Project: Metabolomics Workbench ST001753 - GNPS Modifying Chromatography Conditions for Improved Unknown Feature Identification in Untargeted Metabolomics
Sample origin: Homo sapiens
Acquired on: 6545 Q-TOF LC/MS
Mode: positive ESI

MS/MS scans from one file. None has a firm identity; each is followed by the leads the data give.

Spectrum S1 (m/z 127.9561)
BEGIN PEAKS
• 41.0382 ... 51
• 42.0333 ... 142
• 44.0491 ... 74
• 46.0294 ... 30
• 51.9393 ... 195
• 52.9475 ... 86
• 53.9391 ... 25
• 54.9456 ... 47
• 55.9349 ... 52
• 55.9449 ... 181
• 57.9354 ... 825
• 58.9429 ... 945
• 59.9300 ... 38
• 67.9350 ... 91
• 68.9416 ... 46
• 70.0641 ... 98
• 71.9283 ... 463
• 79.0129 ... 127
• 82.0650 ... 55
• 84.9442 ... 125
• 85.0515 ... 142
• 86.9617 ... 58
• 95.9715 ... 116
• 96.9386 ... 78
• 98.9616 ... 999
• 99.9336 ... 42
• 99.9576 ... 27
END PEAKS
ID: Reads as inorganic or metal-containing ion.

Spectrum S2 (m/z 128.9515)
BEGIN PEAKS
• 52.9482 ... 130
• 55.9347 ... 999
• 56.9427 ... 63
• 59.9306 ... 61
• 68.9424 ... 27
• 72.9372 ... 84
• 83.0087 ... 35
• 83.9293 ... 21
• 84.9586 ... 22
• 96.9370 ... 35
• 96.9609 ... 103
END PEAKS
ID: Reads as inorganic or metal-containing ion.

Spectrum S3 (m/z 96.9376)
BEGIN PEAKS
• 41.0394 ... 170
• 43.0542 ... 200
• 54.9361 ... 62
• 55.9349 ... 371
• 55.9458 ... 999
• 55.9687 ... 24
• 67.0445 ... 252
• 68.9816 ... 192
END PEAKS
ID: No confident match or formula.

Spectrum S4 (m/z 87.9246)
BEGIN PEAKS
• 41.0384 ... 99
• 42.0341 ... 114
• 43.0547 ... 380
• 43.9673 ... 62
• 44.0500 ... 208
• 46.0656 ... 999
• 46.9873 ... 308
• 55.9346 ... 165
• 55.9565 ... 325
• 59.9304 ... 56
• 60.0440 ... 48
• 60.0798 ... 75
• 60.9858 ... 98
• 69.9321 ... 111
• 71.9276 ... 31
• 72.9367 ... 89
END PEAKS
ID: Unassigned.

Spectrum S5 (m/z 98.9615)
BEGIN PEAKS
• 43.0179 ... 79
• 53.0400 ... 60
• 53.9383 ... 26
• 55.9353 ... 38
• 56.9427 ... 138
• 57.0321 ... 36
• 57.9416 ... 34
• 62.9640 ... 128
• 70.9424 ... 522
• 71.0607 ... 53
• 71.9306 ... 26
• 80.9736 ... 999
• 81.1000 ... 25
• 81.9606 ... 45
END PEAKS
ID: Reads as inorganic or metal-containing ion.

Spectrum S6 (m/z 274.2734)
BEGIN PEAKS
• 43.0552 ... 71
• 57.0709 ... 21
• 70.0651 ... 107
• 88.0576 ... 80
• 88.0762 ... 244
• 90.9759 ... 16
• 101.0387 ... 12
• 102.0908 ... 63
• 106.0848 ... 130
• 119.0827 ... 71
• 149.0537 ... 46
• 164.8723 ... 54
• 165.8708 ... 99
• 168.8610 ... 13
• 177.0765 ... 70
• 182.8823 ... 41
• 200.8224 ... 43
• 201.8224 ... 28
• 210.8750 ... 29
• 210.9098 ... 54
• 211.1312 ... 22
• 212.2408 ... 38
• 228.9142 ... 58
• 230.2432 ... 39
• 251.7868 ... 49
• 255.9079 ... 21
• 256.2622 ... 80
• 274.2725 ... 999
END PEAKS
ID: Tentatively Lauryldiethanolamine, CCCCCCCCCCCCN(CCO)CCO or a related isomer (C16H35NO2, [M+H]+).

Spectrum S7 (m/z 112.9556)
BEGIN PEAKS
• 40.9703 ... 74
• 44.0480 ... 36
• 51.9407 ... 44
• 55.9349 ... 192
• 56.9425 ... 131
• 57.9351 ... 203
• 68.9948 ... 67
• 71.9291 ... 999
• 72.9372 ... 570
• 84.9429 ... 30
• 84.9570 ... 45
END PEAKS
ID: Reads as inorganic or metal-containing ion.

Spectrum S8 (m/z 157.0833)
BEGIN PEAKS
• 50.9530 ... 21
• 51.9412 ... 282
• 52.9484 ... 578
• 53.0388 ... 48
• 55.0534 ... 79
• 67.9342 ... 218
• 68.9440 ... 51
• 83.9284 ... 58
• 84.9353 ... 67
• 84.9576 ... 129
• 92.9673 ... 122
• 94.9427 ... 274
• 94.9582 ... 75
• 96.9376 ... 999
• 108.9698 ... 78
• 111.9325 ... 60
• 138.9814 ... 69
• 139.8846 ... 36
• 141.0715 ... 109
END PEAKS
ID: Reads as inorganic or metal-containing ion.
